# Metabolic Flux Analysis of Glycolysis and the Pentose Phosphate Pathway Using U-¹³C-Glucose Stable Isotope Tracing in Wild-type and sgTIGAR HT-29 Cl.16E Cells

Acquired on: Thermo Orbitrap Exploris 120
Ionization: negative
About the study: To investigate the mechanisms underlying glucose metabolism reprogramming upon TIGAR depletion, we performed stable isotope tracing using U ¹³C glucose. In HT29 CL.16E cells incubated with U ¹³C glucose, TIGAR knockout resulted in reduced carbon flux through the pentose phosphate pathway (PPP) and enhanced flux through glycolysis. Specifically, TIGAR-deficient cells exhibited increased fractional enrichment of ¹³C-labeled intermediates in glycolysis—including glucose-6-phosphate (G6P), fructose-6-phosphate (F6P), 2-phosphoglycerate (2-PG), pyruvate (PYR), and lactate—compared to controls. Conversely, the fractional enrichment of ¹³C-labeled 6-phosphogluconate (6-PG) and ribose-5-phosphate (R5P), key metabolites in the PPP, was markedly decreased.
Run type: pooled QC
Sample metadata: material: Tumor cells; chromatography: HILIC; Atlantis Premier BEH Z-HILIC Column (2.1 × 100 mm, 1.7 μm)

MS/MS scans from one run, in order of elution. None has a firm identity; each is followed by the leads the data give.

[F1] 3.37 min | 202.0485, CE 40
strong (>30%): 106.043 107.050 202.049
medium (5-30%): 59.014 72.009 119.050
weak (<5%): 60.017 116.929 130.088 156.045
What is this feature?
Likely Tyrosine, NC(Cc1ccc(O)cc1)C(=O)O (C9H11NO3, [M+Na-2H]-). Another ion of the same compound would help confirm this. Confidence 0.84. The spectrum may be mixed.
Fragment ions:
59.014 = C2H3O2- acetate or sugar cross-ring ion
72.009 = C2H2NO2-
106.043 = C7H6O-•
107.050 = C7H7O- (loss of C2H2NNaO2)
119.050 = C8H7O- (loss of CH2NNaO2)
202.049 = precursor

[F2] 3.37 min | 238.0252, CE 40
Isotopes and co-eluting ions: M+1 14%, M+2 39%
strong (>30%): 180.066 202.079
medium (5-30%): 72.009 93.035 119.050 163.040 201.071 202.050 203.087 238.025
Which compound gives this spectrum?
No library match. No confident formula. Small ions: 72.009 C2H2NO2-.

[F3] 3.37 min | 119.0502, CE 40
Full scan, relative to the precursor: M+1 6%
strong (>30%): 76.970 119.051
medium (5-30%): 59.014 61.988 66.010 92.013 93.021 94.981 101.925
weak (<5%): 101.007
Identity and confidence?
Ion formula C8H7O-; adduct and structure open. May be an in-source fragment.

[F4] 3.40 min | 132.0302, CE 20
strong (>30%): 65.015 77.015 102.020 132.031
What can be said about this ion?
Ion formula C4H6NO4-; adduct and structure open. The spectrum may be mixed.

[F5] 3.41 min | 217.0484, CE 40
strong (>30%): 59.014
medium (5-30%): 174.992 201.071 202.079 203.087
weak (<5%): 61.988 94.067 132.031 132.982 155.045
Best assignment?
[M+Cl]- of C6H14O6; a weak lead is Mannitol, OCC(O)C(O)C(O)C(O)CO or something close to it. Confidence 0.55. The spectrum may be mixed.
Possible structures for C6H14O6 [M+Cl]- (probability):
Mannitol, OCC(O)C(O)C(O)C(O)CO: 0.15
something else: 0.85
Fragment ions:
59.014 = C2H3O2-

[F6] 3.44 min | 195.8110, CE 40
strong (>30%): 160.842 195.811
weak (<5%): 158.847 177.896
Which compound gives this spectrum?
Likely inorganic or metal-containing ion. This scan alone may not settle the call. Confidence 0.78.

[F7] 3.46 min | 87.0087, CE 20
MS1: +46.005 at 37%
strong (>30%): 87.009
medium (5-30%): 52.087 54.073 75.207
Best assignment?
Best ion formula, uncertain: C3H3O3-. Another ion of the same compound would help confirm this.

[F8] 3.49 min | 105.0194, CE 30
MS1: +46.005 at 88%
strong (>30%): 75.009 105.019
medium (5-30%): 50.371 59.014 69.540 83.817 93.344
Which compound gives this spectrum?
Ion formula C3H5O4-; adduct and structure open. Likely class: Organooxygen compounds. Confidence 0.99.
Fragment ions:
59.014 = C2H3O2- (loss of CH2O2)
75.009 = C2H3O3- (loss of CH2O)
105.019 = precursor
